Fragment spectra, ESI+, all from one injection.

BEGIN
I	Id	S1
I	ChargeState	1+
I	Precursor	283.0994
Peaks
86.0966(5%)
97.0650(27%) <C6H9O+ (loss of C8H10O3S)>
125.0599(100%) <C7H9O2+ (loss of C7H10O2S)>
130.9402(4%)
136.1122(8%)
159.0472(29%) <C7H11O2S+ (loss of C7H8O2)>
202.8284(4%)
237.1488(7%)
END
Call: Ion formula probably C14H19O4S+. Confidence 0.70. RT = 3.8 min

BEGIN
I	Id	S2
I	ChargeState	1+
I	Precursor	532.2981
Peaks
70.0657(45%) <C4H8N+>
72.0814(24%) <C4H10N+>
74.0606(39%) <C3H8NO+>
84.0449(18%) <C4H6NO+>
84.0815(14%) <C5H10N+>
86.0969(100%) <C5H12N+>
102.0554(19%) <C4H8NO2+>
110.0715(15%) <C5H8N3+>
120.0810(15%) <C8H10N+>
132.1020(23%) <C6H14NO2+>
159.0760(28%) <C6H11N2O3+>
187.1445(15%) <C9H19N2O2+>
189.1230(19%) <C8H17N2O3+>
197.1287(19%) <C10H17N2O2+>
201.1235(19%) <C9H17N2O3+>
215.1391(37%) <C10H19N2O3+>
243.1333(14%) <C11H19N2O4+>
290.1717(13%) <C12H24N3O5+>
END
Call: Ion C23H42N5O9+, likely [M+H]+ of C23H41N5O9; structure open. This scan alone may not settle the call. Confidence 0.82. RT = 2.8 min

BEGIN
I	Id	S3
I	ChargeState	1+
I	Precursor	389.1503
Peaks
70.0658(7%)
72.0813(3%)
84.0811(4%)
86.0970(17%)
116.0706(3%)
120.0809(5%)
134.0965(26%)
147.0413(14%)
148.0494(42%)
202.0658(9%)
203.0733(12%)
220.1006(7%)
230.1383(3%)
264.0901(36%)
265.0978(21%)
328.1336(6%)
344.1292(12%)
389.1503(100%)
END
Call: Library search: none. No confident formula. Neutral losses: CH3NO to 344.1292. Fragments with one fitting formula: 134.0965 C9H12N+, 120.0809 C8H10N+, 116.0706 C5H10NO2+, 86.0970 C5H12N+, 84.0811 C5H10N+, 72.0813 C4H10N+, 70.0658 C4H8N+. Often a marker: 86.0970 (leucine or isoleucine immonium), 70.0658 (proline immonium); isomers are possible. RT = 3.3 min

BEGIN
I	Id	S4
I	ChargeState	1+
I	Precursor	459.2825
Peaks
70.0657(46%) <C4H8N+>
72.0814(49%) <C4H10N+>
84.0813(30%) <C5H10N+>
86.0969(100%) <C5H12N+>
104.0532(13%)
110.0712(13%) <C5H8N3+>
116.0706(9%) <C5H10NO2+>
120.0810(17%) <C8H10N+>
129.1021(13%) <C6H13N2O+>
136.0755(14%) <C8H10NO+>
187.1077(15%) <C8H15N2O3+>
197.8336(6%)
201.1229(18%) <C9H17N2O3+>
215.1028(7%) <C9H15N2O4+>
229.1195(7%) <C10H17N2O4+>
245.1862(9%) <C12H25N2O3+>
262.0575(6%)
349.3346(7%)
END
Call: Ion formula probably C21H39N4O7+. Confidence 0.70. RT = 3.1 min

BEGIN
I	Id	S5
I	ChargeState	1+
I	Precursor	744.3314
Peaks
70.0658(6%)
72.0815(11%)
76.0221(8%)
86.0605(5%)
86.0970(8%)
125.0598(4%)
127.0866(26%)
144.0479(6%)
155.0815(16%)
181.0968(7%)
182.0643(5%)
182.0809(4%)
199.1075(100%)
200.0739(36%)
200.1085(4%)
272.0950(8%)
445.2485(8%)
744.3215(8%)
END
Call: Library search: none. No confident formula. Fragments with one fitting formula: 86.0970 C5H12N+, 72.0815 C4H10N+, 70.0658 C4H8N+. RT = 3.0 min

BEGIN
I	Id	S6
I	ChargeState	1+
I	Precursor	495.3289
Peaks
70.0659(28%) <C4H8N+>
72.0814(22%) <C4H10N+>
84.0814(21%) <C5H10N+>
86.0969(63%) <C5H12N+>
110.0716(100%) <C5H8N3+>
120.0808(33%) <C8H10N+>
130.0864(10%) <C6H12NO2+>
136.0758(21%) <C8H10NO+>
138.0660(12%) <C6H8N3O+>
173.1284(11%) <C8H17N2O2+>
178.1340(32%) <C10H16N3+>
201.1237(8%) <C9H17N2O3+>
223.1552(89%)
251.1502(83%) <C12H19N4O2+>
295.1278(11%)
346.2232(21%) <C18H28N5O2+ (loss of C6H15NO3)>
364.2364(8%)
383.1904(11%)
END
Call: Ion C24H43N6O5+, likely [M+H]+ of C24H42N6O5; structure open. Confidence 0.85. RT = 2.8 min

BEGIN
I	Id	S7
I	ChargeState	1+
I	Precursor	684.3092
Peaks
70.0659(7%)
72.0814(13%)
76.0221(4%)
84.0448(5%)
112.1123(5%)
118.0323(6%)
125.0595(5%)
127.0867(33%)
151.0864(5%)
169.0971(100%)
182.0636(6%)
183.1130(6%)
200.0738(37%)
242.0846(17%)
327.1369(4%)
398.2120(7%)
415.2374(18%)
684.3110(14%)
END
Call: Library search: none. No confident formula. Fragments with one fitting formula: 127.0867 C6H11N2O+, 112.1123 C7H14N+, 72.0814 C4H10N+, 70.0659 C4H8N+. RT = 3.1 min

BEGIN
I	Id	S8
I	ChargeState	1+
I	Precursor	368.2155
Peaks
70.0658(48%) <C4H8N+>
72.0815(27%) <C4H10N+>
84.0447(10%) <C4H6NO+>
84.0814(47%) <C5H10N+>
86.0970(60%) <C5H12N+>
104.0531(11%)
110.0718(12%) <C5H8N3+>
116.0709(12%) <C5H10NO2+>
120.0808(38%) <C8H10N+>
127.0869(29%) <C6H11N2O+>
130.0864(10%) <C6H12NO2+>
136.0757(15%) <C8H10NO+>
175.0895(24%)
203.0850(14%)
211.1046(17%) <C8H16N2NaO3+ (loss of C8H15NO2)>
255.1319(33%) <C10H20N2NaO4+ (loss of C6H11NO)>
324.1891(25%) <C14H27N3NaO4+ (loss of C2H4O)>
368.2155(100%) <precursor>
END
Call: Ion C16H31N3NaO5+, likely [M+Na]+ of C16H31N3O5; structure open. Confidence 0.90. RT = 2.7 min

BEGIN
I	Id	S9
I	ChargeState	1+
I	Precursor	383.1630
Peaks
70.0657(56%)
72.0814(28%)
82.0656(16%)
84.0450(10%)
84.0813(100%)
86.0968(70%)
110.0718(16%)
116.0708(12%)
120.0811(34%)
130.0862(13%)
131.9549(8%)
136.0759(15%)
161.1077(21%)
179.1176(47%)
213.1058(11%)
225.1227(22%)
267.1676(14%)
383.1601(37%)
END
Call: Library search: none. Ranked ion formulas (unconfirmed): C18H27N2O5S+ 0.22. Fragments with one fitting formula: 161.1077 C10H13N2+, 136.0759 C8H10NO+, 120.0811 C8H10N+, 116.0708 C5H10NO2+, 86.0968 C5H12N+, 84.0813 C5H10N+, 84.0450 C4H6NO+, 82.0656 C5H8N+, 72.0814 C4H10N+, 70.0657 C4H8N+. Often a marker: 136.0759 (tyrosine immonium), 120.0811 (phenylalanine immonium), 86.0968 (leucine or isoleucine immonium); isomers are possible. RT = 2.9 min

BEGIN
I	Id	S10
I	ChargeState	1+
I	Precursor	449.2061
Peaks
70.0658(95%) <C4H8N+>
72.0814(30%) <C4H10N+>
84.0453(19%) <C4H6NO+>
84.0813(49%) <C5H10N+>
86.0969(100%) <C5H12N+>
102.0556(14%) <C4H8NO2+>
104.0535(23%) <C4H10NS+>
110.0720(18%) <C5H8N3+>
120.0815(15%) <C8H10N+>
129.1025(15%) <C6H13N2O+>
136.0762(18%) <C8H10NO+>
143.1178(69%) <C7H15N2O+>
150.0588(11%) <C5H12NO2S+>
167.0811(16%) <C8H11N2O2+>
171.1136(18%) <C8H15N2O2+>
213.0873(11%) <C9H13N2O4+>
261.0896(39%) <C10H17N2O4S+ (loss of C8H16N2O3)>
263.1401(18%) <C14H19N2O3+ (loss of C4H14N2O4S)>
END
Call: Ion C18H33N4O7S+, likely [M+H]+ of C18H32N4O7S; structure open. This scan alone may not settle the call. Confidence 0.79. RT = 2.5 min

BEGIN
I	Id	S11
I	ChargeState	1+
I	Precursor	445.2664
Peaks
70.0658(31%) <C4H8N+>
72.0816(21%) <C4H10N+>
74.0607(11%) <C3H8NO+>
84.0450(12%) <C4H6NO+>
84.0813(25%) <C5H10N+>
86.0970(100%) <C5H12N+>
116.0708(9%) <C5H10NO2+>
120.0810(13%) <C8H10N+>
129.1025(13%) <C6H13N2O+>
132.1021(12%) <C6H14NO2+>
157.1337(23%) <C8H17N2O+>
173.0918(8%) <C7H13N2O3+>
185.1286(9%) <C9H17N2O2+>
187.1435(8%) <C9H19N2O2+>
197.1279(16%) <C10H17N2O2+>
201.1241(7%) <C9H17N2O3+>
215.1382(19%) <C10H19N2O3+>
243.1340(19%) <C11H19N2O4+>
END
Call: Ion formula probably C20H37N4O7+. This scan alone may not settle the call. Confidence 0.68. RT = 2.9 min

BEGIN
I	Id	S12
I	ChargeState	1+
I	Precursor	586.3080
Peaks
70.0658(100%) <C4H8N+>
72.0814(18%) <C4H10N+>
84.0449(22%) <C4H6NO+>
84.0813(19%) <C5H10N+>
86.0970(82%) <C5H12N+>
102.0553(59%) <C4H8NO2+>
120.0808(11%) <C8H10N+>
132.1019(14%) <C6H14NO2+>
185.0921(58%) <C8H13N2O3+>
195.0765(18%) <C9H11N2O3+>
197.1292(12%) <C10H17N2O2+>
201.1228(11%) <C9H17N2O3+>
213.0867(46%) <C9H13N2O4+>
215.1394(14%) <C10H19N2O3+>
227.1023(17%) <C10H15N2O4+>
324.1203(12%) <C14H18N3O6+>
342.1289(85%) <C14H20N3O7+>
455.2163(15%)
END
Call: Tentatively CCC(C)C(NC(=O)C(CC(=O)O)NC(=O)C(NC(=O)C1CCCN1C(=O)C(N)CCC(=O)O)C(C)CC)C(=O)O or a related isomer (C26H43N5O10, [M+H]+). Class: Polypeptides. Confidence 0.52. RT = 3.0 min

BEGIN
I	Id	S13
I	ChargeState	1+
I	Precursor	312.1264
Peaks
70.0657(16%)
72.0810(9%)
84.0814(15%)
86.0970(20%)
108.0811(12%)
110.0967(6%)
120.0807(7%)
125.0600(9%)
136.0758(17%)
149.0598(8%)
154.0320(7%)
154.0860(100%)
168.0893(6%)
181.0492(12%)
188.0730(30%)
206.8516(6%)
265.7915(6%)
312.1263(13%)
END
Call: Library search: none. No confident formula. Fragments with one fitting formula: 136.0758 C8H10NO+, 125.0600 C7H9O2+, 120.0807 C8H10N+, 110.0967 C7H12N+, 108.0811 C7H10N+, 86.0970 C5H12N+, 84.0814 C5H10N+, 72.0810 C4H10N+, 70.0657 C4H8N+. Often a marker: 136.0758 (tyrosine immonium), 86.0970 (leucine or isoleucine immonium), 70.0657 (proline immonium); isomers are possible. RT = 3.3 min

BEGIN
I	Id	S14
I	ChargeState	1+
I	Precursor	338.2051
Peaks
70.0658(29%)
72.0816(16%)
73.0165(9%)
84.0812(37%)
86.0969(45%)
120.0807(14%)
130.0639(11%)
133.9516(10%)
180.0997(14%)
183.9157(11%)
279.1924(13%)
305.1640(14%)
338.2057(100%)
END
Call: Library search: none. No confident formula. Fragments with one fitting formula: 120.0807 C8H10N+, 86.0969 C5H12N+, 84.0812 C5H10N+, 72.0816 C4H10N+, 70.0658 C4H8N+. Often a marker: 120.0807 (phenylalanine immonium), 86.0969 (leucine or isoleucine immonium), 84.0812 (lysine or pipecolate immonium); isomers are possible. RT = 3.2 min

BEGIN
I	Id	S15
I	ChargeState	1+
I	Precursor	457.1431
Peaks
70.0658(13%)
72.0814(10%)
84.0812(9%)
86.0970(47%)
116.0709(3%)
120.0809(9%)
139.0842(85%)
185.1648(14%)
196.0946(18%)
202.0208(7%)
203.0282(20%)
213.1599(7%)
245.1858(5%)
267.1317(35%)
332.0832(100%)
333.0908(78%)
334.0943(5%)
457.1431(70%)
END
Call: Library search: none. No confident formula. Fragments with one fitting formula: 120.0809 C8H10N+, 86.0970 C5H12N+, 84.0812 C5H10N+, 72.0814 C4H10N+, 70.0658 C4H8N+. Often a marker: 86.0970 (leucine or isoleucine immonium); isomers are possible. RT = 3.4 min

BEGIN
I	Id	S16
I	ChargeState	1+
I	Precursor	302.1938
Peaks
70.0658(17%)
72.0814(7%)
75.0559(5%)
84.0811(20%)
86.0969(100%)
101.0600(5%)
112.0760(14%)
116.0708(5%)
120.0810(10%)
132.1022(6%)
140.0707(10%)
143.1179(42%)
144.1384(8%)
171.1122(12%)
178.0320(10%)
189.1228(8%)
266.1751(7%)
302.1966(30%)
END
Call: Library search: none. No confident formula. Fragments with one fitting formula: 144.1384 C8H18NO+, 132.1022 C6H14NO2+, 120.0810 C8H10N+, 101.0600 C5H9O2+, 86.0969 C5H12N+, 84.0811 C5H10N+, 75.0559 C2H7N2O+, 72.0814 C4H10N+, 70.0658 C4H8N+. Often a marker: 86.0969 (leucine or isoleucine immonium), 84.0811 (lysine or pipecolate immonium), 70.0658 (proline immonium); isomers are possible. RT = 2.6 min

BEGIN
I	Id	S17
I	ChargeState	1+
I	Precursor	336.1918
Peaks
69.0640(3%)
70.0659(15%) <C4H8N+>
72.0813(7%) <C4H10N+>
84.0813(16%) <C5H10N+>
86.0970(66%) <C5H12N+>
120.0810(47%) <C8H10N+>
122.8844(3%)
130.0865(4%) <C6H12NO2+>
143.1178(100%) <C7H15N2O+ (loss of C10H11NO3)>
166.0862(34%) <C9H12NO2+ (loss of C8H14N2O2)>
171.1123(17%) <C8H15N2O2+ (loss of C9H11NO2)>
178.9305(3%)
185.8214(4%)
243.2428(3%)
END
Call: Tentatively Gly-Leu-Phe, CC(C)CC(NC(=O)CN)C(=O)NC(Cc1ccccc1)C(=O)O or a related isomer (C17H25N3O4, [M+H]+). Confidence 0.52. RT = 3.0 min.
Ranked candidates for C17H25N3O4 [M+H]+: Gly-Ile-Phe, CCC(C)C(NC(=O)CN)C(=O)NC(Cc1ccccc1)C(=O)O: 0.22; Gly-Leu-Phe, CC(C)CC(NC(=O)CN)C(=O)NC(Cc1ccccc1)C(=O)O: 0.19; other: 0.59

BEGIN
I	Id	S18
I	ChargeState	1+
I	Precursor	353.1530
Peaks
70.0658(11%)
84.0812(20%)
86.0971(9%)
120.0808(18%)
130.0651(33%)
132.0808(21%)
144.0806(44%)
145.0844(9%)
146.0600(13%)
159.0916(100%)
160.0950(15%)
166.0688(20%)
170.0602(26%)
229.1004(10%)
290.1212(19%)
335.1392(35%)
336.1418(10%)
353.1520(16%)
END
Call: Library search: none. No confident formula. Fragments with one fitting formula: 159.0916 C10H11N2+, 144.0806 C10H10N+, 132.0808 C9H10N+, 130.0651 C9H8N+, 120.0808 C8H10N+, 86.0971 C5H12N+, 84.0812 C5H10N+, 70.0658 C4H8N+. Often a marker: 159.0916 (tryptophan immonium), 130.0651 (indole methylene), 120.0808 (phenylalanine immonium); isomers are possible. RT = 3.2 min

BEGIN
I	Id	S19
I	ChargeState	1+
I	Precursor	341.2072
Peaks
56.0816(3%)
59.9474(3%)
69.0706(5%) <C5H9+>
78.0719(4%)
86.0967(14%) <C5H12N+>
95.0500(4%) <C6H7O+>
109.0647(10%) <C7H9O+>
114.0551(38%) <C5H8NO2+>
126.0546(5%) <C6H8NO2+>
182.1176(100%) <C10H16NO2+ (loss of C7H13NO3)>
186.0186(4%)
END
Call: Ion C17H29N2O5+, likely [M+H]+ of C17H28N2O5; structure open. Confidence 0.87. RT = 4.0 min

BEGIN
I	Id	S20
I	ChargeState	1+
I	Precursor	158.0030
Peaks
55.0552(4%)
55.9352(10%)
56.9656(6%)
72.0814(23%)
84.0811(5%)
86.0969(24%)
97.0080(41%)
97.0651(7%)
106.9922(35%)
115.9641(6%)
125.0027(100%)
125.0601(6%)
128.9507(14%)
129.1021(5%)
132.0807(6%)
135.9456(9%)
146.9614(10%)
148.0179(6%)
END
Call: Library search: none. No confident formula. RT = 2.5 min

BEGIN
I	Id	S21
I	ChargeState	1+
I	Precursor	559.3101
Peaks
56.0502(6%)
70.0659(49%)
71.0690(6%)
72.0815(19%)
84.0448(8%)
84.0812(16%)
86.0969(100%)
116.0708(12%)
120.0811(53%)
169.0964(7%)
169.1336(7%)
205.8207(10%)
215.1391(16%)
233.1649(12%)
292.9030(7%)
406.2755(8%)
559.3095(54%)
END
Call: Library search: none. No confident formula. Fragments with one fitting formula: 120.0811 C8H10N+, 116.0708 C5H10NO2+, 86.0969 C5H12N+, 84.0812 C5H10N+, 84.0448 C4H6NO+, 72.0815 C4H10N+, 70.0659 C4H8N+, 56.0502 C3H6N+. Often a marker: 120.0811 (phenylalanine immonium), 86.0969 (leucine or isoleucine immonium), 84.0812 (lysine or pipecolate immonium); isomers are possible. RT = 3.4 min

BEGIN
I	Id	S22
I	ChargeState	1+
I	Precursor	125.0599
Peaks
55.0186(4%)
55.0550(5%) <C4H7+ (loss of C3H2O2)>
55.9352(11%)
56.9655(10%)
67.0550(4%)
69.0705(21%) <C5H9+ (loss of C2O2)>
79.0548(47%) <C6H7+ (loss of CH2O2)>
80.0582(3%)
81.0704(16%) <C6H9+ (loss of CO2)>
84.0450(6%)
84.9602(100%)
95.0497(5%) <C6H7O+ (loss of CH2O)>
97.0079(2%)
97.0652(87%) <C6H9O+ (loss of CO)>
102.9707(26%)
116.9722(5%)
120.9810(11%)
125.0599(34%) <precursor>
END
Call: Composition C7H9O2+; not identified further. Confidence 0.94. RT = 3.0 min

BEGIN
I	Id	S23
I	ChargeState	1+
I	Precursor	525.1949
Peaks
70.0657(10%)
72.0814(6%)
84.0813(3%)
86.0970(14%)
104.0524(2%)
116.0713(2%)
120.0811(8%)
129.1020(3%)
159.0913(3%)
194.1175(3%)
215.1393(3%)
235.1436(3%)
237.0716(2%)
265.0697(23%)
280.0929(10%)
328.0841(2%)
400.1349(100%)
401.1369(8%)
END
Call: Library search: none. No confident formula. Fragments with one fitting formula: 120.0811 C8H10N+, 86.0970 C5H12N+, 72.0814 C4H10N+, 70.0657 C4H8N+. RT = 3.4 min

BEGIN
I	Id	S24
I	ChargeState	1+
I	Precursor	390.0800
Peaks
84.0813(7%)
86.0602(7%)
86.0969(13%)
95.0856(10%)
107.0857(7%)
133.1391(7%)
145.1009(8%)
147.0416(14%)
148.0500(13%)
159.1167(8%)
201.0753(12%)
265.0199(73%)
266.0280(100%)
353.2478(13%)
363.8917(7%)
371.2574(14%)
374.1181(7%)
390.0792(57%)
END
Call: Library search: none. No confident formula. Fragments with one fitting formula: 159.1167 C12H15+, 145.1009 C11H13+, 107.0857 C8H11+, 95.0856 C7H11+, 86.0969 C5H12N+, 86.0602 C4H8NO+, 84.0813 C5H10N+. RT = 3.9 min

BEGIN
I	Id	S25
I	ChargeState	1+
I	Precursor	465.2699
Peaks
70.0658(39%) <C4H8N+>
72.0815(49%) <C4H10N+>
84.0813(28%) <C5H10N+>
86.0970(100%) <C5H12N+>
102.0555(9%) <C4H8NO2+>
110.0716(16%) <C5H8N3+>
116.0709(12%) <C5H10NO2+>
120.0812(46%) <C8H10N+>
129.1021(18%) <C6H13N2O+>
136.0757(47%) <C8H10NO+>
157.1337(10%) <C8H17N2O+>
207.1124(12%) <C11H15N2O2+>
211.1046(11%) <C5H15N4O5+>
235.1077(12%) <C12H15N2O3+>
249.1235(9%) <C13H17N2O3+>
324.1885(9%)
421.2424(14%)
465.2719(34%) <precursor>
END
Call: Ion formula probably C23H37N4O6+. Confidence 0.71. RT = 2.9 min

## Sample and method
Organism: Rattus norvegicus
Instrument: Q Exactive
Study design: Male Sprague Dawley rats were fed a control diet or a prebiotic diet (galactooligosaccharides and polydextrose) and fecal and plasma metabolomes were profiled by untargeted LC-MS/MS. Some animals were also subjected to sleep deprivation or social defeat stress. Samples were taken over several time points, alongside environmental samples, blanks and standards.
This injection: time: time point 1; extract: methanol-water methanol-water (1:1); strain: Sprague Dawley; method: C18 reverse phase, positive mode, Q Exactive; material: feces; treatment: prebiotic diet (GOS and polydextrose); latitude and longitude as deposited: 42.06 N, 87.67 W
Title: ONR Primary - Stool and Plasma
Keywords: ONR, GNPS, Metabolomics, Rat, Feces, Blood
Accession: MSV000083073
